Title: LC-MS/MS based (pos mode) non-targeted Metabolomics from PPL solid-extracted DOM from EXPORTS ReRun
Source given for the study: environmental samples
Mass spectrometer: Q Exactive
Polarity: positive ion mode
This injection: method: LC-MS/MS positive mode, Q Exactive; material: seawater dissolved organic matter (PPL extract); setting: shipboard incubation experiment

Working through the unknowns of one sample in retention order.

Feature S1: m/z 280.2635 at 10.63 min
280.2638:29[C18H34NO+ precursor] 263.2370:53[C18H31O+ (NH3 lost)] 245.2264:50[C18H29+ (H2O + NH3 lost)] 133.1014:27[C10H13+] 123.1171:29[C9H15+] 109.1016:67[C8H13+] 97.1016:51[C7H13+] 95.0860:100[C7H11+] 83.0861:75[C6H11+] 81.0705:96[C6H9+] 69.0706:81[C5H9+] 67.0549:53[C5H7+] 57.0706:31[C4H9+] 55.0550:39[C4H7+]
Annotation: A weak lead: FA 18:2 amide, C18H33NO, [M+H]+.

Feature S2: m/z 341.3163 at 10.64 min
316.8145:7 303.3173:8 265.8438:7 102.9062:7 80.9482:12 74.0969:11[C4H12N+] 69.0704:6[C5H9+] 58.0659:100[C3H8N+] 57.0704:8[C4H9+]
Annotation: Ion formula probably C20H41N2O2+.
Possible structures for C20H40N2O2 [M+H]+ (probability): CC(C)CCC(CC(=O)NCCCN(C)C)C1CCOC(C)(C)C1 0.21 | none of these 0.79

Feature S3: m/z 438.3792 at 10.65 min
239.1490:23[C10H23O6+] 177.1124:8 151.0966:4[C6H15O4+] 133.0861:50 89.0602:100
Annotation: Likely formula C23H48O6 ([M+NH4]+, ion C23H52NO6+). Class: Organooxygen compounds.
Possible structures for C23H48O6 [M+NH4]+ (probability): 2-[2-[2-[2-(2-tridecoxyethoxy)ethoxy]ethoxy]ethoxy]ethanol, CCCCCCCCCCCCCOCCOCCOCCOCCOCCO 0.20 | CCCCCCCCCCCC(C)OCCOCCOCCOCCOCCO (in silico) 0.11 | none of these 0.69

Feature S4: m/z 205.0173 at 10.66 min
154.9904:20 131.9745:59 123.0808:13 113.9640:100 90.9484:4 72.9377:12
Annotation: Reads as inorganic or metal-containing ion.

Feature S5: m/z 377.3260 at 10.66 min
195.1228:22[C8H19O5+] 151.0965:7[C6H15O4+] 133.0861:33 107.0707:8[C4H11O3+] 89.0602:100
Annotation: [M+H]+ of C21H44O5; a weak lead is 2-[2-[2-(2-tridecoxyethoxy)ethoxy]ethoxy]ethanol, CCCCCCCCCCCCCOCCOCCOCCOCCO or something close to it. Class: Organooxygen compounds.
Possible structures for C21H44O5 [M+H]+ (probability): 2-[2-[2-(2-tridecoxyethoxy)ethoxy]ethoxy]ethanol, CCCCCCCCCCCCCOCCOCCOCCOCCO 0.57 | none of these 0.43

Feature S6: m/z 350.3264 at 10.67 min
151.0966:57[C6H15O4+] 133.0862:9 132.0549:4 107.0709:5[C4H11O3+] 89.0602:100 80.9484:16 74.0971:6 57.0706:5[C4H9+]
Annotation: [M+NH4]+ of C19H40O4; a weak lead is 2-[2-(2-tridecoxyethoxy)ethoxy]ethanol, CCCCCCCCCCCCCOCCOCCOCCO or something close to it. Class: Organooxygen compounds.
Possible structures for C19H40O4 [M+NH4]+ (probability): 2-[2-(2-tridecoxyethoxy)ethoxy]ethanol, CCCCCCCCCCCCCOCCOCCOCCO 0.66 | 2-[2-(2-tridecan-2-yloxyethoxy)ethoxy]ethanol, CCCCCCCCCCCC(C)OCCOCCOCCO 0.03 | none of these 0.31

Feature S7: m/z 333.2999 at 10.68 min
151.0966:26[C6H15O4+] 133.0859:7 107.0705:6[C4H11O3+] 89.0603:100 85.1018:7[C6H13+] 80.9484:12 71.0862:9[C5H11+] 59.0500:5[C3H7O+] 57.0706:13[C4H9+]
Annotation: [M+H]+ of C19H40O4; a weak lead is 2-[2-(2-tridecoxyethoxy)ethoxy]ethanol, CCCCCCCCCCCCCOCCOCCOCCO or something close to it. Class: Organooxygen compounds.
Possible structures for C19H40O4 [M+H]+ (probability): 2-[2-(2-tridecoxyethoxy)ethoxy]ethanol, CCCCCCCCCCCCCOCCOCCOCCO 0.62 | 2-[2-[2-(11-methyldodecoxy)ethoxy]ethoxy]ethanol, CC(C)CCCCCCCCCCOCCOCCOCCO 0.04 | none of these 0.34

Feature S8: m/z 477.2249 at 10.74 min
477.2248:100[C27H34NaO6+ precursor] 389.1718:16 279.0628:50[C15H12NaO4+] 171.0056:5 111.1171:32[C8H15+] 91.0547:9[C7H7+] 80.9482:3 74.0969:6 71.0497:2[C4H7O+] 69.0705:27[C5H9+] 55.0549:3[C4H7+] 53.0235:4
Annotation: [M+Na]+ of C27H34O6; a weak lead is CC(C)C(=O)OCC(C)(C)C(OC(=O)c1ccccc1C(=O)OCc1ccccc1)C(C)C or something close to it. Class: Benzene and substituted derivatives.
Possible structures for C27H34O6 [M+Na]+ (probability): CC(C)C(=O)OCC(C)(C)C(OC(=O)c1ccccc1C(=O)OCc1ccccc1)C(C)C 0.52 | CCCC(=O)OCC(C)(C)C(OC(=O)c1ccccc1C(=O)OCc1ccccc1)C(C)C 0.06 | none of these 0.42

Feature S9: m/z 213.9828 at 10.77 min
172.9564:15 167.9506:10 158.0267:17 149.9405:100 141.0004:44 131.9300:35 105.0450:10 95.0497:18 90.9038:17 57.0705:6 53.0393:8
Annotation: Reads as inorganic or metal-containing ion. A better scan would help confirm this.

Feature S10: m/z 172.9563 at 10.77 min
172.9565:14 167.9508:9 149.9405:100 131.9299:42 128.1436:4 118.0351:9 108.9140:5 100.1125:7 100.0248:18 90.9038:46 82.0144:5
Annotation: Reads as inorganic or metal-containing ion.

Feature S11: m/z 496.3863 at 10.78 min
303.3237:6 268.1194:5 218.7574:28 177.1118:10[C8H17O4+] 133.0862:34[C6H13O3+] 89.0602:100[C4H9O2+] 85.1019:10[C6H13+] 80.9483:7 74.0970:78 73.0291:61[C3H5O2+] 71.0862:24[C5H11+] 57.0707:38[C4H9+]
Annotation: Ion formula probably C25H54NO8+. A better scan would help confirm this.

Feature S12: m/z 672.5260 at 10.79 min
183.1622:7 177.1127:10[C8H17O4+] 133.0860:50[C6H13O3+] 89.0602:100[C4H9O2+] 87.0444:7[C4H7O2+] 74.0971:18
Annotation: [M+NH4]+ of C34H70O11; probably CCCCCCCCCCCCCCOCCOCCOCCOCCOCCOCCOCCOCCOCCOCCO or a near isomer. Class: Organooxygen compounds.
Possible structures for C34H70O11 [M+NH4]+ (probability): CCCCCCCCCCCCCCOCCOCCOCCOCCOCCOCCOCCOCCOCCOCCO 0.75 | none of these 0.25

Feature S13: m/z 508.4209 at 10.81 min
303.3464:4 303.3134:5 217.0191:32 74.0971:100[C4H12N+] 57.0705:10[C4H9+]
Annotation: Ion formula probably C27H58NO7+. Another ion of the same compound would help confirm this.

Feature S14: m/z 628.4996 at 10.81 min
217.1810:8[C12H25O3+] 177.1120:11[C8H17O4+] 133.0860:51[C6H13O3+] 89.0602:100[C4H9O2+] 87.0445:6[C4H7O2+] 74.0971:12
Annotation: [M+NH4]+ of C32H66O10; a weak lead is CCCCCCCCCCCCCCOCCOCCOCCOCCOCCOCCOCCOCCOCCO or something close to it. Class: Organooxygen compounds.
Possible structures for C32H66O10 [M+NH4]+ (probability): CCCCCCCCCCCCCCOCCOCCOCCOCCOCCOCCOCCOCCOCCO 0.64 | none of these 0.36

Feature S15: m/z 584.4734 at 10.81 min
177.1122:12[C8H17O4+] 133.0860:49[C6H13O3+] 89.0602:100[C4H9O2+] 87.0445:4[C4H7O2+] 74.0971:5
Annotation: [M+NH4]+ of C30H62O9; a weak lead is CCCCCCCCCCCCCCOCCOCCOCCOCCOCCOCCOCCOCCO or something close to it. Class: Organooxygen compounds.
Possible structures for C30H62O9 [M+NH4]+ (probability): CCCCCCCCCCCCCCOCCOCCOCCOCCOCCOCCOCCOCCO 0.60 | none of these 0.40
